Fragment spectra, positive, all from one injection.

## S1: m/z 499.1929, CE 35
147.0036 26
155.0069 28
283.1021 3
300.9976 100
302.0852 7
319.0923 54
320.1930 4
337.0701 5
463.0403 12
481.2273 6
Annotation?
No annotation. tR 2493 s.

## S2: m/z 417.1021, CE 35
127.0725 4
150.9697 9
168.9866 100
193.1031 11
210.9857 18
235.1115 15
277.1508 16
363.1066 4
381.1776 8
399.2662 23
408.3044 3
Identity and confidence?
Ranked ion formulas (unconfirmed): C14H23N2NaO9P+ 0.14. tR 2660 s.

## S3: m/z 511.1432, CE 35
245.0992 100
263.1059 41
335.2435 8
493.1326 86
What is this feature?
Losses from the precursor: H2O to 493.1326. Ranked ion formulas (unconfirmed): C28H23N4O4S+ 0.19. tR 2677 s.

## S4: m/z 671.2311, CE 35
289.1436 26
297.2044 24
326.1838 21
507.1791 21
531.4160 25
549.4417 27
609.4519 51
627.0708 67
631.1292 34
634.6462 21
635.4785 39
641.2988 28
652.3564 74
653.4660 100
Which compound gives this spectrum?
Best ion formula, uncertain: C32H40NaO14+. Much of the strong signal is not assigned to this ion. tR 2775 s.

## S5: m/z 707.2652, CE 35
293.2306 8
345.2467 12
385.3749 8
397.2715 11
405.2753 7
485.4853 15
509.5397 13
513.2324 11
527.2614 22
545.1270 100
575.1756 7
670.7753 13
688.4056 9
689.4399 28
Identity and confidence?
Ranked ion formulas (unconfirmed): C33H43N2O15+ 0.24. tR 2801 s.

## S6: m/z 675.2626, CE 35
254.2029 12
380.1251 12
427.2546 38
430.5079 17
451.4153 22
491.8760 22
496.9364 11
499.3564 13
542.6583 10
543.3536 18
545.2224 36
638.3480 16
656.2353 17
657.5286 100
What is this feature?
Best ion formula, uncertain: C32H44NaO14+. Much of the strong signal is not assigned to this ion. tR 2992 s.

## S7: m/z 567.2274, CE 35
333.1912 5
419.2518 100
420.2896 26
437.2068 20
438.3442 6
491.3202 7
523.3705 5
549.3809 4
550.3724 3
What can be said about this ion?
Ranked ion formulas (unconfirmed): C30H36FN4O2S2+ 0.13. tR 3927 s.

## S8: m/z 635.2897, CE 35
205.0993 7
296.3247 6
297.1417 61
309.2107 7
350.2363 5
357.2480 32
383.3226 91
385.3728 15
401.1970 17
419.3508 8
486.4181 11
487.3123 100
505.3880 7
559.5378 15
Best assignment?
Ranked ion formulas (unconfirmed): C27H53KN2O8PS+ 0.08. tR 4190 s.

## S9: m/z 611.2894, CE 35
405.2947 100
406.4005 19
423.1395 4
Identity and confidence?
Unknown. tR 4376 s.

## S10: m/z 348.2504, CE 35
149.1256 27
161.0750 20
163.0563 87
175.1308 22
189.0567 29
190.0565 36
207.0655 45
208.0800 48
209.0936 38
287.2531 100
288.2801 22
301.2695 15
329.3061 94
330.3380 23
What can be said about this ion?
Best ion formula, uncertain: C19H35NNaO3+. Another ion of the same compound would help confirm this. Much of the strong signal is not assigned to this ion. tR 5096 s.

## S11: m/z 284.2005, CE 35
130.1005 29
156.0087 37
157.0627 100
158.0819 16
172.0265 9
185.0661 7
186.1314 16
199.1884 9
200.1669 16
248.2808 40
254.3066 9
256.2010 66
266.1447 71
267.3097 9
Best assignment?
Best ion formula, uncertain: C19H26NO+. The call may need more than this one scan. Much of the strong signal is not assigned to this ion. tR 5521 s.

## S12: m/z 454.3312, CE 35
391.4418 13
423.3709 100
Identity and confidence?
Best ion formula, uncertain: C29H44NO3+. Much of the strong signal is not assigned to this ion. tR 6191 s.

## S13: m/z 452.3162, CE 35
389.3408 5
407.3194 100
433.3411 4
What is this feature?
Ranked ion formulas (unconfirmed): C29H42NO3+ 0.59. If right, neutral C29H41NO3, [M+H]+. tR 6199 s.

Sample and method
Listed for the study as a whole: Petroselinum crispum, blank sample
Instrument: LTQ-FT (Thermo Fisher Scientific)
Run details: cultivar: Paramount; organism: Petroselinum crispum; tissue: root; treatment: cultivation shelf grown, 15N labeled
Data set: LC-MS analysis of parsley
Repository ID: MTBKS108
